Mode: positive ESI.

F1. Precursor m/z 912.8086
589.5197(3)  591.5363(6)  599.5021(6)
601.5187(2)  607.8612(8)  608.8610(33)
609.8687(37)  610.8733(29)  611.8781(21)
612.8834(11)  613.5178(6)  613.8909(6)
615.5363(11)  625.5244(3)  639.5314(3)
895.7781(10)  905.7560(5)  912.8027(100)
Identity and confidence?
Best ion formula, uncertain: C58H106NO6+. Retention 10.4 min.

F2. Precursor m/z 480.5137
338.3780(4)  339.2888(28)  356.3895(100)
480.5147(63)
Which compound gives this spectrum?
Best ion formula, uncertain: C32H66NO+. Retention 10.4 min.
Assigned peaks: 338.3780 C23H48N+ | 356.3895 C23H50NO+ | 480.5147 precursor

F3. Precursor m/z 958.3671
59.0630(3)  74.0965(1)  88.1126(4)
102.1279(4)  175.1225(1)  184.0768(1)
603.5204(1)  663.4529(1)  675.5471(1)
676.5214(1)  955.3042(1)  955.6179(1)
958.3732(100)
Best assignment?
Low-mass fragments fit 102.1279 C6H16N+, 88.1126 C5H14N+, 74.0965 C4H12N+. No confident formula. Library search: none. Retention 10.5 min.

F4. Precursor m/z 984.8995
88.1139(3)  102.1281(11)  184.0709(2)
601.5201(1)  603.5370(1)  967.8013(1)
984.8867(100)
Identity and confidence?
Best ion formula, uncertain: C63H118NO6+. Retention 10.5 min.
Assigned peaks: 601.5201 C39H69O4+ | 603.5370 C39H71O4+ | 984.8867 precursor

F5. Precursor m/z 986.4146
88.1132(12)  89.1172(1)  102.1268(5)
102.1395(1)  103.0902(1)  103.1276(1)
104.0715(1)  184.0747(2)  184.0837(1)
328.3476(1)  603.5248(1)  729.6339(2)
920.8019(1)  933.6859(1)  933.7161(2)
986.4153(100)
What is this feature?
Low-mass fragments fit 104.0715 C4H10NO2+, 102.1268 C6H16N+. No confident formula. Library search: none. Retention 10.5 min.

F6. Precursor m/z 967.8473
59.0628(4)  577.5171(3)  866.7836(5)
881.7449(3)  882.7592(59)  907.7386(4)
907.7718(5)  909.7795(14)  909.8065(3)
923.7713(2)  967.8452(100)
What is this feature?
Best ion formula, uncertain: C61H111N2O6+. This ion alone may not settle the call. Retention 10.6 min.

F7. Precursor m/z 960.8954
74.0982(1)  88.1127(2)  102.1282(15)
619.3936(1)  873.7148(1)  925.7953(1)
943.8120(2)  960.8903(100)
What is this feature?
Best ion formula, uncertain: C61H118NO6+. This scan alone may not settle the call. Retention 10.6 min.

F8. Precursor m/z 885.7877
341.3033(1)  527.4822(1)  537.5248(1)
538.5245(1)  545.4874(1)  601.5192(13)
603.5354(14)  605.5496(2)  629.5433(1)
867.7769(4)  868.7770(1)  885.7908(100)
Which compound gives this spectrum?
Best ion formula, uncertain: C57H105O6+. Retention 10.6 min.
Assigned peaks: 341.3033 C21H41O3+ | 527.4822 C36H63O2+ | 537.5248 C35H69O3+ | 601.5192 C39H69O4+ | 603.5354 C39H71O4+ | 605.5496 C39H73O4+ | 867.7769 C57H103O5+ (loss of H2O) | 885.7908 precursor

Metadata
Sample origin: Mus musculus
Strain: C57BL/6
Time: 24 weeks of age
Treatment: high-fat diet plus streptozotocin
Material: dorsal root ganglia
Study: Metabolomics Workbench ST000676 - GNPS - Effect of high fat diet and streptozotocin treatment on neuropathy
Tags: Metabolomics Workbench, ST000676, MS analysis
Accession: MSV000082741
